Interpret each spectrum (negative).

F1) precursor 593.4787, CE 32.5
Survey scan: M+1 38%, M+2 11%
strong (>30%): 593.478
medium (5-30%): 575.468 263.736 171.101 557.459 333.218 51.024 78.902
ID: Best ion formula, uncertain: C36H65O6-. Retention time: 2.4 min.

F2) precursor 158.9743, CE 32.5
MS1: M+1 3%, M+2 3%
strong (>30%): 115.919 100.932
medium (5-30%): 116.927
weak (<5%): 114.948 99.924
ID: Reads as inorganic or metal-containing ion. Confidence 0.80. Retention time: 2.4 min.

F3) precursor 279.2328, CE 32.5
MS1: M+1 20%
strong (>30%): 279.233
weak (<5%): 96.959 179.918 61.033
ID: Composition C18H31O2-; not identified further. May be an in-source fragment. Retention time: 2.1 min.

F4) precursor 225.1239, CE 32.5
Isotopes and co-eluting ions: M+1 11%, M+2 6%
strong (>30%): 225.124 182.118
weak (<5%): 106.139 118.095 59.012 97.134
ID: C11H17N2O3-; most likely C11H18N2O3 as [M-H]-. No structure assigned. Likely class: Diazines. A better scan would help confirm this. Confidence 0.91. Retention time: 2.5 min.
Peaks: 225.124 C11H17N2O3- precursor | 182.118 C10H16NO2- (HNCO lost)
Possible structures for C11H18N2O3 [M-H]- (probability): pentobarbital, CCCC(C)C1(CC)C(=O)NC(=O)NC1=O, p=0.24 | Amobarbital, CCC1(CCC(C)C)C(=O)N=C(O)NC1=O, p=0.18 | 5-ethyl-5-pentan-3-yl-1,3-diazinane-2,4,6-trione, CCC(CC)C1(CC)C(=O)NC(=O)NC1=O, p=0.05 | 5-ethyl-5-pentyl-1,3-diazinane-2,4,6-trione, CCCCCC1(CC)C(=O)NC(=O)NC1=O, p=0.05 | 5-butyl-5-propyl-1,3-diazinane-2,4,6-trione, CCCCC1(CCC)C(=O)NC(=O)NC1=O, p=0.03 | not listed, p=0.45

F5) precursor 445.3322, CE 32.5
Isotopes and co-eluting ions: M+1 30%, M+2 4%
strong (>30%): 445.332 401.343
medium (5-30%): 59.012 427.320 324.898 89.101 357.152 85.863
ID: Composition C28H45O4-; not identified further. Retention time: 2.2 min.

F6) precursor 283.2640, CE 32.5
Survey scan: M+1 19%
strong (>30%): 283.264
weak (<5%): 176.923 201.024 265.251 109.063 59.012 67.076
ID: C18H35O2-; most likely C18H36O2 as [M-H]-. No structure assigned. Retention time: 2.2 min.

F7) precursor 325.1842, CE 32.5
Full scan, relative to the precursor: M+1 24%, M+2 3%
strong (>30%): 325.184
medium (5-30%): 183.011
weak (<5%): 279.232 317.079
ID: C18H29O3S-; most likely C18H30O3S as [M-H]-. No structure assigned. Confidence 0.82. Retention time: 2.3 min.
Peaks: 325.184 C18H29O3S- precursor | 183.011 C8H7O3S-
Possible structures for C18H30O3S [M-H]- (probability): Dodecylbenzenesulfonic acid, CCCCCCCCCCCCc1ccc(S(=O)(=O)O)cc1, p=0.30 | 2-dodecylbenzenesulfonic acid, CCCCCCCCCCCCc1ccccc1S(=O)(=O)O, p=0.10 | 4-dodecan-3-ylbenzenesulfonic acid, CCCCCCCCCC(CC)c1ccc(S(=O)(=O)O)cc1, p=0.08 | not listed, p=0.52

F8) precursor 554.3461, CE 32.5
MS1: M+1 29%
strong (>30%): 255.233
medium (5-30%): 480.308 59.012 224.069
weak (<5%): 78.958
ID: Probably LPC 16:0, C24H50NO7P, as [M+CH3COO]-. Confidence 0.75. Retention time: 2.2 min.
Peaks: 480.308 C23H47NO7P- (C3H6O2 lost) | 255.233 C16H31O2- | 224.069 C7H15NO5P-

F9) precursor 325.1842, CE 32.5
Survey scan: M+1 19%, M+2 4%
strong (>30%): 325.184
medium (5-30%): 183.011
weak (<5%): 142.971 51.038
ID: C18H29O3S-; most likely C18H30O3S as [M-H]-. No structure assigned. Confidence 0.82. Retention time: 2.0 min.
Peaks: 325.184 C18H29O3S- precursor | 183.011 C8H7O3S-
Possible structures for C18H30O3S [M-H]- (probability): Dodecylbenzenesulfonic acid, CCCCCCCCCCCCc1ccc(S(=O)(=O)O)cc1, p=0.30 | 4-dodecan-3-ylbenzenesulfonic acid, CCCCCCCCCC(CC)c1ccc(S(=O)(=O)O)cc1, p=0.15 | 2-dodecylbenzenesulfonic acid, CCCCCCCCCCCCc1ccccc1S(=O)(=O)O, p=0.06 | not listed, p=0.49

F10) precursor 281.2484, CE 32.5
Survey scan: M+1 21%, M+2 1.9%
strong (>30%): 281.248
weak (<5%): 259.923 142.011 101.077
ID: Composition C18H33O2-; not identified further. May be an in-source fragment. Retention time: 2.2 min.

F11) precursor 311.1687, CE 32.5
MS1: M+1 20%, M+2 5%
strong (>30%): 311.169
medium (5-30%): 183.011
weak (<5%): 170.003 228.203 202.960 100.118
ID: C17H27O3S-; most likely C17H28O3S as [M-H]-. No structure assigned. Retention time: 2.1 min.

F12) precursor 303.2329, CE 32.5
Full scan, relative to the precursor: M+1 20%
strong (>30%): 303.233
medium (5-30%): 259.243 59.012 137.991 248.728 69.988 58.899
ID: C20H31O2-; most likely C20H32O2 as [M-H]-. No structure assigned. Retention time: 2.4 min.

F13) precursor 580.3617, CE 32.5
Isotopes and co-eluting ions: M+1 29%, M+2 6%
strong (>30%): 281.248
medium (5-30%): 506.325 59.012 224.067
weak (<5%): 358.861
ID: Tentatively the lipid LPC 18:1 (C26H52NO7P, [M+CH3COO]-). Confidence 0.56. Retention time: 2.3 min.
Peaks: 506.325 C25H49NO7P- (C3H6O2 lost) | 281.248 C18H33O2-

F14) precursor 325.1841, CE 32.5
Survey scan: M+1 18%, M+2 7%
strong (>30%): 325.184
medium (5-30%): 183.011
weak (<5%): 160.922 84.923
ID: C18H29O3S-; most likely C18H30O3S as [M-H]-. No structure assigned. Confidence 0.76. Retention time: 2.2 min.
Peaks: 325.184 C18H29O3S- precursor | 183.011 C8H7O3S-
Possible structures for C18H30O3S [M-H]- (probability): Dodecylbenzenesulfonic acid, CCCCCCCCCCCCc1ccc(S(=O)(=O)O)cc1, p=0.30 | 4-dodecan-3-ylbenzenesulfonic acid, CCCCCCCCCC(CC)c1ccc(S(=O)(=O)O)cc1, p=0.08 | 2-dodecylbenzenesulfonic acid, CCCCCCCCCCCCc1ccccc1S(=O)(=O)O, p=0.03 | not listed, p=0.59

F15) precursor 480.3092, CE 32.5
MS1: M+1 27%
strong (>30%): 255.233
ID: C23H47NO7P-; most likely C23H48NO7P as [M-H]-. No structure assigned. Confidence 0.74. Retention time: 2.1 min.
Peaks: 255.233 C16H31O2-
Possible structures for C23H48NO7P [M-H]- (probability): CCCCCCCCCCCCCCCC(=O)OCC(O)COP(=O)(O)OCCN(C)C, p=0.22 | CCCCCCCCCCCCCCCC(=O)OC(COCC)COP(=O)(O)OCCN, p=0.09 | not listed, p=0.69

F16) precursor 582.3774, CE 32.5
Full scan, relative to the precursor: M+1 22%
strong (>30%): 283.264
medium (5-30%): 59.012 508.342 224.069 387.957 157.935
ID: Tentatively the lipid LPC 18:0 (C26H54NO7P, [M+CH3COO]-). Confidence 0.60. Retention time: 2.5 min.
Peaks: 283.264 C18H35O2- | 224.069 C7H15NO5P-

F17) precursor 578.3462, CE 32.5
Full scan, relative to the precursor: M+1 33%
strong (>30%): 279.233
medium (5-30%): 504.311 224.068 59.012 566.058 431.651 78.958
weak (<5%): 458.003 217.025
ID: Probably LPC 18:2, C26H50NO7P, as [M+CH3COO]-. Confidence 0.85. Retention time: 2.1 min.
Peaks: 279.233 C18H31O2- | 224.068 C7H15NO5P-

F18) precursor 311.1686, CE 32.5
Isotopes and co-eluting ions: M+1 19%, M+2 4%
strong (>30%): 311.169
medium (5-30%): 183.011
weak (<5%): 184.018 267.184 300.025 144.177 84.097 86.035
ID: Best ion formula, uncertain: C17H27O3S-. Confidence 0.83. Retention time: 2.2 min.
Peaks: 311.169 C17H27O3S- precursor | 183.011 C8H7O3S-
Possible structures for C17H28O3S [M-H]- (probability): 4-undecan-3-ylbenzenesulfonic acid, CCCCCCCCC(CC)c1ccc(S(=O)(=O)O)cc1, p=0.16 | C11-LAS, CCCCCCC(CCCC)c1ccc(S(=O)(=O)O)cc1, p=0.13 | 4-undecylbenzenesulfonic acid, CCCCCCCCCCCc1ccc(S(=O)(=O)O)cc1, p=0.12 | 4-undecan-2-ylbenzenesulfonic acid, CCCCCCCCCC(C)c1ccc(S(=O)(=O)O)cc1, p=0.06 | not listed, p=0.53

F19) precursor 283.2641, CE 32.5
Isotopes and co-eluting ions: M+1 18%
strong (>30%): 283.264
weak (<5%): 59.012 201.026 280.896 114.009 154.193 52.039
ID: C18H35O2-; most likely C18H36O2 as [M-H]-. No structure assigned. Retention time: 2.0 min.

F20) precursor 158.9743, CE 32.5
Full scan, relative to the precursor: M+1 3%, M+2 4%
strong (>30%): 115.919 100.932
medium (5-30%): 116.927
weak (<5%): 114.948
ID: Reads as inorganic or metal-containing ion. Confidence 0.80. Retention time: 2.2 min.

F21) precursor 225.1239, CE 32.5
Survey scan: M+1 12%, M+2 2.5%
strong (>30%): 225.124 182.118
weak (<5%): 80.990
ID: C11H17N2O3-; most likely C11H18N2O3 as [M-H]-. No structure assigned. A better scan would help confirm this. Confidence 0.91. Retention time: 2.4 min.
Peaks: 225.124 C11H17N2O3- precursor | 182.118 C10H16NO2- (HNCO lost)
Possible structures for C11H18N2O3 [M-H]- (probability): pentobarbital, CCCC(C)C1(CC)C(=O)NC(=O)NC1=O, p=0.24 | Amobarbital, CCC1(CCC(C)C)C(=O)N=C(O)NC1=O, p=0.18 | 5-ethyl-5-pentan-3-yl-1,3-diazinane-2,4,6-trione, CCC(CC)C1(CC)C(=O)NC(=O)NC1=O, p=0.05 | 5-ethyl-5-pentyl-1,3-diazinane-2,4,6-trione, CCCCCC1(CC)C(=O)NC(=O)NC1=O, p=0.05 | 5-butyl-5-propyl-1,3-diazinane-2,4,6-trione, CCCCC1(CCC)C(=O)NC(=O)NC1=O, p=0.03 | not listed, p=0.45

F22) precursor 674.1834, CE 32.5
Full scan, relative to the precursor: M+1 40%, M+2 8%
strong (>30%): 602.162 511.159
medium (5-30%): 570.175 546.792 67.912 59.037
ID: Formula candidates: C30H32N3O15- (75% of fragment height); C28H37NO16P- (75% of fragment height). Retention time: 2.2 min.

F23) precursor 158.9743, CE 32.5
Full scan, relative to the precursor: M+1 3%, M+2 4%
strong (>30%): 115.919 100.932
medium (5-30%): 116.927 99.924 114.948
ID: Reads as inorganic or metal-containing ion. Confidence 0.80. Retention time: 2.1 min.

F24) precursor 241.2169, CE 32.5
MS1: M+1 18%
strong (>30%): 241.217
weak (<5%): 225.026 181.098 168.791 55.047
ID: Best ion formula, uncertain: C15H29O2-. Retention time: 2.2 min.

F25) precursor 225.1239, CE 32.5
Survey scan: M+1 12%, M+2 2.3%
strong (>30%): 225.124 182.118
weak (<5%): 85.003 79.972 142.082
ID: Best ion formula, uncertain: C11H17N2O3-. Confidence 0.51. Retention time: 2.2 min.
Peaks: 225.124 C11H17N2O3- precursor | 182.118 C10H16NO2- (HNCO lost) | 85.003 C2HN2O2-
Possible structures for C11H18N2O3 [M-H]- (probability): pentobarbital, CCCC(C)C1(CC)C(=O)NC(=O)NC1=O, p=0.44 | not listed, p=0.56

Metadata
Organism or sample type: Homo sapiens
Mass spectrometer: Thermo Q Exactive Orbitrap
Preparation in this study: 10 uL whole blood extracted with 90 uL cold methanol, vortexed, centrifuged. Reversed-phase C18 (Kinetex), Q Exactive Orbitrap, positive and negative modes, full MS 125-1500 m/z, top 10 data-dependent MS2.
Clinical group: healthy control
Extract: methanol
Material: whole blood
Method: reversed-phase C18, negative mode
Run details: sample source: Whole blood
Dataset: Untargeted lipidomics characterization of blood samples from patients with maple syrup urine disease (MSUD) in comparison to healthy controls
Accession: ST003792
